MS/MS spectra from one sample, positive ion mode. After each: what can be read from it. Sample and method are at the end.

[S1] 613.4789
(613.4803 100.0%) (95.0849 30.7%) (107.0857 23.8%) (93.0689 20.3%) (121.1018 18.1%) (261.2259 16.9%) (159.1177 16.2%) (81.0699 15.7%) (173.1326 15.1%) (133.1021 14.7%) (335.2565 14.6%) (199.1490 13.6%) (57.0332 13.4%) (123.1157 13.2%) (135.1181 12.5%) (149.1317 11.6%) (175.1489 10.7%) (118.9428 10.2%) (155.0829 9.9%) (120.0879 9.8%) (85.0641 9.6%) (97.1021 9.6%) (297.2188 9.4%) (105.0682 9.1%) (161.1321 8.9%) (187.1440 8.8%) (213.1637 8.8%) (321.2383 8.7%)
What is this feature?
C39H65O5+; most likely C39H64O5 as [M+H]+. No structure assigned. It comes off at 1343 s.
Peak formulas, by exact mass: 613.4803: C39H65O5+ (precursor) | 335.2565: C21H35O3+ | 297.2188: C21H29O+ | 213.1637: C16H21+ | 199.1490: C15H19+ | 175.1489: C13H19+ | 173.1326: C13H17+ | 161.1321: C12H17+ | 159.1177: C12H15+ | 149.1317: C11H17+ | 133.1021: C10H13+ | 123.1157: C9H15+ | 121.1018: C9H13+ | 107.0857: C8H11+ | 97.1021: C7H13+ | 95.0849: C7H11+ | 93.0689: C7H9+ | 85.0641: C5H9O+ | 81.0699: C6H9+ | 57.0332: C3H5O+

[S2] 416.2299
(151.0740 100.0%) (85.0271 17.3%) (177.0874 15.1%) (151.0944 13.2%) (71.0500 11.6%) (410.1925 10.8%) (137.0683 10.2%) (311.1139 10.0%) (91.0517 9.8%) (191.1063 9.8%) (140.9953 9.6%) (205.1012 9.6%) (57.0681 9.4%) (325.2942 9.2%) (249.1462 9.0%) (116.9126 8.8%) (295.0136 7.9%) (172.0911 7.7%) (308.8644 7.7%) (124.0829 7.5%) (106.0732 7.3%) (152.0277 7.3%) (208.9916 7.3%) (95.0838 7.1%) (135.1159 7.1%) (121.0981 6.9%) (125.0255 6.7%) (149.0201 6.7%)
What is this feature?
Fragments with one fitting formula: 71.0500 C4H7O+. Formula: undetermined. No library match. It comes off at 1345 s.

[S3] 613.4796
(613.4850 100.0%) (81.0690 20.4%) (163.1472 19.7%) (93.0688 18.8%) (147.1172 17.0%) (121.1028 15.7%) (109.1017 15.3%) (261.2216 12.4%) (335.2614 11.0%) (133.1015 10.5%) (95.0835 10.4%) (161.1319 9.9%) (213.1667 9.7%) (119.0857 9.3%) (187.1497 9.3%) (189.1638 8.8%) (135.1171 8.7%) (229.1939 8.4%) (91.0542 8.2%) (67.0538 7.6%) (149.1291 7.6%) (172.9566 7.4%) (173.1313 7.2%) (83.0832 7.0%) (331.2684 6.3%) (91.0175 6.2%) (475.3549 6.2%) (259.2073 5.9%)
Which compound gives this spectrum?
C39H65O5+; most likely C39H64O5 as [M+H]+. No structure assigned. It comes off at 1346 s.
Peak formulas, by exact mass: 613.4850: C39H65O5+ (precursor) | 261.2216: C18H29O+ | 229.1939: C17H25+ | 189.1638: C14H21+ | 173.1313: C13H17+ | 163.1472: C12H19+ | 161.1319: C12H17+ | 147.1172: C11H15+ | 135.1171: C10H15+ | 133.1015: C10H13+ | 119.0857: C9H11+ | 109.1017: C8H13+ | 93.0688: C7H9+ | 91.0542: C7H7+ | 81.0690: C6H9+ | 67.0538: C5H7+

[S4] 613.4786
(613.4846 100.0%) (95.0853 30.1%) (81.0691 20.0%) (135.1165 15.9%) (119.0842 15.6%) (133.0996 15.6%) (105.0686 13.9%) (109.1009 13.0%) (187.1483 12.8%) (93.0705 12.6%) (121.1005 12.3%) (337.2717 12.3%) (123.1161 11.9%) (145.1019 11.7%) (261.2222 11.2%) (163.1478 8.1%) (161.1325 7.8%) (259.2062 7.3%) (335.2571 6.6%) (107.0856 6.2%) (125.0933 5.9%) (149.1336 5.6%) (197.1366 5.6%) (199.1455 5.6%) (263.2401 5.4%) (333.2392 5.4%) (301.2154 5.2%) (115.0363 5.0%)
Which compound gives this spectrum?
C39H65O5+; most likely C39H64O5 as [M+H]+. No structure assigned. It comes off at 1346 s.
Peak formulas, by exact mass: 613.4846: C39H65O5+ (precursor) | 337.2717: C21H37O3+ | 335.2571: C21H35O3+ | 333.2392: C21H33O3+ | 301.2154: C20H29O2+ | 261.2222: C18H29O+ | 259.2062: C18H27O+ | 187.1483: C14H19+ | 163.1478: C12H19+ | 161.1325: C12H17+ | 145.1019: C11H13+ | 135.1165: C10H15+ | 123.1161: C9H15+ | 121.1005: C9H13+ | 119.0842: C9H11+ | 109.1009: C8H13+ | 107.0856: C8H11+ | 105.0686: C8H9+ | 95.0853: C7H11+ | 93.0705: C7H9+ | 81.0691: C6H9+

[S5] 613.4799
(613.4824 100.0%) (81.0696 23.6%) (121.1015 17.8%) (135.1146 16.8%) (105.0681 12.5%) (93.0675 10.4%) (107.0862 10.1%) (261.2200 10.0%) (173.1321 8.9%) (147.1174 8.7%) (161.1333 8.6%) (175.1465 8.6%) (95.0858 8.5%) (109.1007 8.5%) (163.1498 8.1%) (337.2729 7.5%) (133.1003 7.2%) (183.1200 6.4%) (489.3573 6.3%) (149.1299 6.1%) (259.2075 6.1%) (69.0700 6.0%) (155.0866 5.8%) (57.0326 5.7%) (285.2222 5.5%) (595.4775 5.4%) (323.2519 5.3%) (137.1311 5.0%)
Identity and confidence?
C39H65O5+; most likely C39H64O5 as [M+H]+. No structure assigned. It comes off at 1347 s.
Peak formulas, by exact mass: 613.4824: C39H65O5+ (precursor) | 489.3573: C30H49O5+ | 337.2729: C21H37O3+ | 285.2222: C20H29O+ | 261.2200: C18H29O+ | 175.1465: C13H19+ | 173.1321: C13H17+ | 161.1333: C12H17+ | 147.1174: C11H15+ | 137.1311: C10H17+ | 133.1003: C10H13+ | 121.1015: C9H13+ | 109.1007: C8H13+ | 107.0862: C8H11+ | 95.0858: C7H11+ | 81.0696: C6H9+ | 69.0700: C5H9+ | 57.0326: C3H5O+

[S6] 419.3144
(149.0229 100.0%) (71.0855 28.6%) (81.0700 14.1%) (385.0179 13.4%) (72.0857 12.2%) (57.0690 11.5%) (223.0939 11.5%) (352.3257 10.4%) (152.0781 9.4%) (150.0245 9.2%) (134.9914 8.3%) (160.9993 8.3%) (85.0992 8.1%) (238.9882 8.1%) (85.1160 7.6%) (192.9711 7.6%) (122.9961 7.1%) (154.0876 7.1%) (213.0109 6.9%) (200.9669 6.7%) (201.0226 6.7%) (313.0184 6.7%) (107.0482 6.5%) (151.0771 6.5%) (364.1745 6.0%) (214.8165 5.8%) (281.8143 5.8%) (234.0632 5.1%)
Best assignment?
C26H43O4+; most likely C26H42O4 as [M+H]+. No structure assigned. It comes off at 1352 s.
Possible structures for C26H42O4 [M+H]+ (probability): 0.08 Diisononyl phthalate, CC(C)CCCCCCOC(=O)c1ccccc1C(=O)OCCCCCCC(C)C | 0.07 Octyl decyl phthalate, CCCCCCCCCCOC(=O)c1ccccc1C(=O)OCCCCCCCC | 0.85 none of these
Peak formulas, by exact mass: 149.0229: C8H5O3+ | 107.0482: C7H7O+ | 81.0700: C6H9+ | 71.0855: C5H11+ | 57.0690: C4H9+

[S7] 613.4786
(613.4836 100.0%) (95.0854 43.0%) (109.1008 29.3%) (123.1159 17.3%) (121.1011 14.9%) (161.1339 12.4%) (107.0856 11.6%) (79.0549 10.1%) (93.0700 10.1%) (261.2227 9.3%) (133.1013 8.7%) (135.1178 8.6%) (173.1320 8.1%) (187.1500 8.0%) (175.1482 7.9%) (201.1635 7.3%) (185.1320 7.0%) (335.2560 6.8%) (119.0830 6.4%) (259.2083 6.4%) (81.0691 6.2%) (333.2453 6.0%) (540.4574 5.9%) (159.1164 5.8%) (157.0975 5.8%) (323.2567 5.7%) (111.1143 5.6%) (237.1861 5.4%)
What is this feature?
Best ion formula, uncertain: C39H65O5+. It comes off at 1358 s.
Peak formulas, by exact mass: 613.4836: C39H65O5+ (precursor) | 335.2560: C21H35O3+ | 323.2567: C20H35O3+ | 261.2227: C18H29O+ | 237.1861: C15H25O2+ | 201.1635: C15H21+ | 185.1320: C14H17+ | 175.1482: C13H19+ | 173.1320: C13H17+ | 159.1164: C12H15+ | 133.1013: C10H13+ | 123.1159: C9H15+ | 121.1011: C9H13+ | 109.1008: C8H13+ | 107.0856: C8H11+ | 95.0854: C7H11+ | 93.0700: C7H9+ | 81.0691: C6H9+ | 79.0549: C6H7+

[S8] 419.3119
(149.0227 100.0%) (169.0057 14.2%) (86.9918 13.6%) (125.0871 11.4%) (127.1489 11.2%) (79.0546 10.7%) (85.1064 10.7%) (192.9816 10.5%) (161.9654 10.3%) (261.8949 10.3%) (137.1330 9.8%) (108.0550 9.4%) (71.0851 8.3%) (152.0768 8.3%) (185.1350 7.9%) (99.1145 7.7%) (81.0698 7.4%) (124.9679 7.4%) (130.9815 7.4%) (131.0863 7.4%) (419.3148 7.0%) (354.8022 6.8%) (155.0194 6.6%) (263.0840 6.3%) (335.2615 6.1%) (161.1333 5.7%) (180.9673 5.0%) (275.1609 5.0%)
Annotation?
Best ion formula, uncertain: C26H43O4+. It comes off at 1366 s.
Possible structures for C26H42O4 [M+H]+ (probability): 0.20 Diisononyl phthalate, CC(C)CCCCCCOC(=O)c1ccccc1C(=O)OCCCCCCC(C)C | 0.80 none of these
Peak formulas, by exact mass: 419.3148: C26H43O4+ (precursor) | 161.1333: C12H17+ | 149.0227: C8H5O3+ | 137.1330: C10H17+ | 131.0863: C10H11+ | 127.1489: C9H19+ | 81.0698: C6H9+ | 79.0546: C6H7+ | 71.0851: C5H11+

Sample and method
Sample origin: Nepenthes x ventrata
Acquired on: Bruker Daltonics maXis series
Material: pitcher tissue
Time: 72 h
Treatment: untreated (no prey)
Extract: polar (methanol buffer)
Method: diluted 1:10 injection, positive mode
Study: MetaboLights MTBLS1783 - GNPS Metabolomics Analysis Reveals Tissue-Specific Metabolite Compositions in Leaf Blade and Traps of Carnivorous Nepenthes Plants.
